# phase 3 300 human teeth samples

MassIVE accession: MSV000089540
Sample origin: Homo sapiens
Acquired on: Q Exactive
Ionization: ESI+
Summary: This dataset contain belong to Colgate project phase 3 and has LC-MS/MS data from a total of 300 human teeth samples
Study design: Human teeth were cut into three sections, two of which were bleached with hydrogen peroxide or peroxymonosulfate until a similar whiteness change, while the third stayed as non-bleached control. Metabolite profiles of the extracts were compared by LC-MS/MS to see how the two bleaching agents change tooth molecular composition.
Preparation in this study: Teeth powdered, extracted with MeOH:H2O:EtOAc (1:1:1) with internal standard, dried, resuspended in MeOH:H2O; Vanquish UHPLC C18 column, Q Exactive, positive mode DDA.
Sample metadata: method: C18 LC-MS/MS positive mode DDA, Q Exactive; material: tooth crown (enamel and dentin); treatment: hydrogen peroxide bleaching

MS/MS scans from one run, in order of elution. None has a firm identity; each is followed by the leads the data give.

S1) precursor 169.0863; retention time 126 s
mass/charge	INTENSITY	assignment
153.091	189
152.107	215
143.118	94
138.091	97
126.092	42
125.096	428	C8H13O+
124.076	43
112.076	57
111.081	567	C7H11O+
111.044	87	C6H7O2+
110.097	82
110.068	74
107.086	177	C8H11+
100.112	89
100.076	69
93.070	156	C7H9+
86.097	67
83.086	165	C6H11+
72.081	999
70.066	63
69.070	94	C5H9+
55.055	121	C4H7+
Call: The ion is C9H13O3+. Confidence 0.99.

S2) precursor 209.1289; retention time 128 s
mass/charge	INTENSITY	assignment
194.118	344
193.134	741
193.098	416	C10H13N2O2+
180.102	145	C10H14NO2+
165.102	999	C9H13N2O+
152.107	276	C9H14NO+
151.123	191	C9H15N2+
149.060	964	C9H9O2+
138.092	219	C8H12NO+
134.072	159
124.076	194	C7H10NO+
112.076	160	C6H10NO+
110.060	162	C6H8NO+
108.045	231	C6H6NO+
105.034	408	C7H5O+
98.060	129	C5H8NO+
96.081	136	C6H10N+
86.096	190	C5H12N+
84.081	156	C5H10N+
83.061	632	C4H7N2+
72.081	173	C4H10N+
70.066	496	C4H8N+
Call: The ion is C11H17N2O2+. A better scan would help confirm this. Confidence 0.94.

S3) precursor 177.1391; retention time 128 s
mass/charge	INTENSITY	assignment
177.139	999	precursor
171.004	8
161.096	8
161.072	18
161.060	14
160.112	27	C11H14N+
160.076	15
159.092	9
150.092	15
149.071	14
148.112	15	C10H14N+
146.097	24	C10H12N+
136.076	18
135.092	20	C8H11N2+
134.097	15	C9H12N+
132.081	10	C9H10N+
128.951	11
121.076	14	C7H9N2+
120.081	59	C8H10N+
108.081	12	C7H10N+
105.070	19	C8H9+
68.050	8	C4H6N+
Call: Ion C11H17N2+, likely [M+H]+ of C11H16N2; structure open. Confidence 0.77.

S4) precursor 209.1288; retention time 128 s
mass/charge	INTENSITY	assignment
196.085	150
194.118	271
193.134	497
193.097	564	C10H13N2O2+
183.114	125	C9H15N2O2+
180.103	267	C10H14NO2+
167.118	161	C9H15N2O+
165.103	999	C9H13N2O+
165.066	127	C8H9N2O2+
152.107	333	C9H14NO+
151.087	148	C8H11N2O+
149.060	932	C9H9O2+
139.051	132	C6H7N2O2+
136.076	146	C8H10NO+
124.076	153	C7H10NO+
112.076	268	C6H10NO+
108.045	548	C6H6NO+
105.034	543	C7H5O+
84.081	219	C5H10N+
83.061	397	C4H7N2+
72.081	171	C4H10N+
70.066	511	C4H8N+
Call: The ion is C11H17N2O2+. A better scan would help confirm this. Confidence 0.95.

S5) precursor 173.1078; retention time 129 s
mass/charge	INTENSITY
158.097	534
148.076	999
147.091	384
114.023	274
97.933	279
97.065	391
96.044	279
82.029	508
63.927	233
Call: Ion formula probably C11H13N2+. A better scan would help confirm this. Much of the strong signal is not assigned to this ion.

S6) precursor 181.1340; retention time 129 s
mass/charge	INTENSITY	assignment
166.086	29
165.103	37
164.108	24
159.969	23
141.959	81
138.092	45	C8H12NO+
137.096	22
131.974	21
124.076	21
123.081	118	C8H11O+
114.092	73	C6H12NO+
113.964	287
113.107	36
101.950	36
95.086	41	C7H11+
86.096	21
72.937	31
72.081	28
70.066	999	C4H8N+
56.943	21
Call: Ion formula probably C10H17N2O+. Confidence 0.75.

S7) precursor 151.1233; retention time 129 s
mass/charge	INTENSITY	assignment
151.123	999	precursor
134.097	22	C9H12N+
129.020	14
128.020	125
124.076	40
123.092	36	C7H11N2+
120.045	18
110.097	32	C7H12N+
110.009	56
109.076	38	C6H9N2+
106.065	40	C7H8N+
100.024	36
96.081	14	C6H10N+
95.060	53	C5H7N2+
94.065	16	C6H8N+
94.029	31
91.054	49	C7H7+
82.014	27
80.050	16	C5H6N+
68.983	19
68.050	16	C4H6N+
58.066	59	C3H8N+
Call: The ion is C9H15N2+. A better scan would help confirm this. Confidence 0.93.

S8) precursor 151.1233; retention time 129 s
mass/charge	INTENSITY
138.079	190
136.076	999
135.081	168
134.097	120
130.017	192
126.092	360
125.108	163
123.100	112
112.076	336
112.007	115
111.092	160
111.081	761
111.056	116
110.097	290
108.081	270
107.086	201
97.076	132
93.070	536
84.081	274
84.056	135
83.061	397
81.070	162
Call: The ion is C9H15N2+. A better scan would help confirm this. Much of the strong signal is not assigned to this ion.

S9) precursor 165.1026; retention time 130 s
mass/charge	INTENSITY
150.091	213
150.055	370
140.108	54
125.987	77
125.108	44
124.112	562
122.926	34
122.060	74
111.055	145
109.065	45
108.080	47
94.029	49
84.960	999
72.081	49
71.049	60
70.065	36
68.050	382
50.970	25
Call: Ion formula probably C9H13N2O+. A better scan would help confirm this. Much of the strong signal is not assigned to this ion.

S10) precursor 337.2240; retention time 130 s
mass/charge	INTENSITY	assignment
268.166	30
252.171	61	C13H22N3O2+
242.187	50	C12H24N3O2+
226.154	30
211.144	69	C11H19N2O2+
193.097	22
184.153	63
183.150	566	C10H19N2O+
165.103	49	C9H13N2O+
143.118	64	C7H15N2O+
130.106	30
129.103	999	C6H13N2O+
127.087	50	C6H11N2O+
115.087	37
112.076	21
100.076	22
98.097	27
86.097	90	C5H12N+
84.081	26
72.081	95	C4H10N+
71.069	44
70.065	570	C4H8N+
Call: Ion formula probably C17H29N4O3+. Another ion of the same compound would help confirm this. Confidence 0.65.

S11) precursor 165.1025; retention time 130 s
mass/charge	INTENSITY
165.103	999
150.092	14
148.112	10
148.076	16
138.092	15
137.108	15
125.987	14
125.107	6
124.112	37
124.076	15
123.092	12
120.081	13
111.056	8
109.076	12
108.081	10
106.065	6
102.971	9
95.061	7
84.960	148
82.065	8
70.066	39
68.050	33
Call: Ion formula probably C9H13N2O+.

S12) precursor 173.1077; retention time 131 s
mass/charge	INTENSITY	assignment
158.097	392
158.060	998
157.076	403	C10H9N2+
146.098	390	C10H12N+
133.076	999	C8H9N2+
132.081	908	C9H10N+
126.847	340
105.033	357
97.065	714
82.066	354	C5H8N+
Call: Ion formula probably C11H13N2+. Confidence 0.84.

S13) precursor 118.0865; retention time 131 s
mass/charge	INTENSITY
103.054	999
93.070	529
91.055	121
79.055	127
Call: Ion formula probably C5H12NO2+. Much of the strong signal is not assigned to this ion.

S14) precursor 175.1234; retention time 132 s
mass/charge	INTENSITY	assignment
175.123	999	precursor
160.112	21
158.097	25	C11H12N+
158.060	34
148.076	25
133.076	23	C8H9N2+
132.081	55	C9H10N+
107.061	22	C6H7N2+
80.050	21	C5H6N+
78.985	19
Call: Ion C11H15N2+, likely [M+H]+ of C11H14N2; structure open. Confidence 0.80.
Possible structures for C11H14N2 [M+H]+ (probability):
CC1C=CCC(c2ccccn2)N1: 0.22
spiro[1,2-dihydropyrrolo[3,2-c]pyridine-3,1'-cyclopentane], c1cc2c(cn1)C1(CCCC1)CN2: 0.17
5,6,8,9,10,10a-hexahydropyrrolo[2,1-a][2,6]naphthyridine, c1cc2c(cn1)CCN1CCCC21: 0.07
other: 0.54

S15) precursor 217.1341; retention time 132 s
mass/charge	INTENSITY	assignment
217.133	999	precursor
201.102	24	C12H13N2O+
200.107	116	C13H14NO+
199.124	80	C13H15N2+
199.086	21
175.086	29	C10H11N2O+
174.091	17
173.081	15
172.111	16
137.107	15	C8H13N2+
134.096	21	C9H12N+
121.065	13	C8H9O+
111.081	17	C7H11O+
111.044	26
99.044	13
97.076	29	C5H9N2+
97.065	27	C6H9O+
95.085	16	C7H11+
70.066	74	C4H8N+
Call: Ion C13H17N2O+, likely [M+H]+ of C13H16N2O; structure open. Confidence 0.76.

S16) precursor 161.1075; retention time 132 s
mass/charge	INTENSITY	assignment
136.076	144
135.092	226	C8H11N2+
121.084	184
121.076	203	C7H9N2+
120.081	858	C8H10N+
118.065	102	C8H8N+
105.034	999
70.065	192	C4H8N+
68.050	115	C4H6N+
Call: Ion formula probably C10H13N2+. Confidence 0.54.

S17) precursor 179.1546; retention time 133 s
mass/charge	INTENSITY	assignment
179.155	999	precursor
163.132	9
162.128	167	C11H16N+
162.092	16
162.055	9
161.108	11
161.071	12
152.107	10
151.086	9
150.092	8
148.048	11
147.044	36
138.092	9
137.071	8
136.113	9	C9H14N+
136.076	13
134.097	18	C9H12N+
110.060	8
108.081	11	C7H10N+
105.034	12
95.061	29	C5H7N2+
70.066	8	C4H8N+
Call: Ion formula probably C11H19N2+. Confidence 0.77.

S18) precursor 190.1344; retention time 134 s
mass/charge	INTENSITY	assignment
190.134	999	precursor
173.107	16	C11H13N2+
173.071	42
172.112	31
163.086	37
162.091	25
155.070	15
154.095	15
147.092	15	C9H11N2+
145.077	17	C9H9N2+
135.092	16	C8H11N2+
132.081	17	C9H10N+
122.060	16
121.077	15	C7H9N2+
120.081	99	C8H10N+
110.072	38	C5H8N3+
108.081	16	C7H10N+
97.076	15	C5H9N2+
95.060	44	C5H7N2+
94.065	15	C6H8N+
94.029	19
70.066	73	C4H8N+
Call: The ion is C11H16N3+. A better scan would help confirm this. Confidence 0.90.

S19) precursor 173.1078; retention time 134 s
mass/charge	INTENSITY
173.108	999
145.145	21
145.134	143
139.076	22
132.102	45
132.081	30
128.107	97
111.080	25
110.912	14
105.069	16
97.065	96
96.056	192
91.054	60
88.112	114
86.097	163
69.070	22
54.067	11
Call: Ion formula probably C11H13N2+. A better scan would help confirm this.

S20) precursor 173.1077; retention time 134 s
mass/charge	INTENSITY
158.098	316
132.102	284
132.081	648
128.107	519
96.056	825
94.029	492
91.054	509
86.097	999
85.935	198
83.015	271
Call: Ion formula probably C11H13N2+. Much of the strong signal is not assigned to this ion.

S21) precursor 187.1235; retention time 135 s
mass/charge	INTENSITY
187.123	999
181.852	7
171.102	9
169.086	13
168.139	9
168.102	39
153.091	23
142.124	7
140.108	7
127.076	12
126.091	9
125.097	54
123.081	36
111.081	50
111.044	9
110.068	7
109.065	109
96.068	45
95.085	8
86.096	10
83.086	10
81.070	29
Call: Ion formula probably C12H15N2+. Another ion of the same compound would help confirm this.

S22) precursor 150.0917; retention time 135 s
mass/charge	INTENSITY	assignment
150.092	999	precursor
128.020	167
123.092	66
123.081	28	C8H11O+
110.097	61
110.009	57
109.076	53
108.081	21
107.086	28	C8H11+
106.065	42	C7H8N+
100.024	50
95.061	88
94.029	20
92.058	82
91.054	532	C7H7+
86.993	20
82.065	34	C5H8N+
82.014	43
59.074	16
58.057	16
58.029	42	C2H4NO+
Call: Ion C9H12NO+, likely [M+H]+ of C9H11NO; structure open. Confidence 0.79.
Possible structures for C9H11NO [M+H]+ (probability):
N-Methyl-2-phenylacetamide, CNC(=O)Cc1ccccc1: 0.14
N-benzylacetamide, CC(=O)NCc1ccccc1: 0.07
other: 0.79
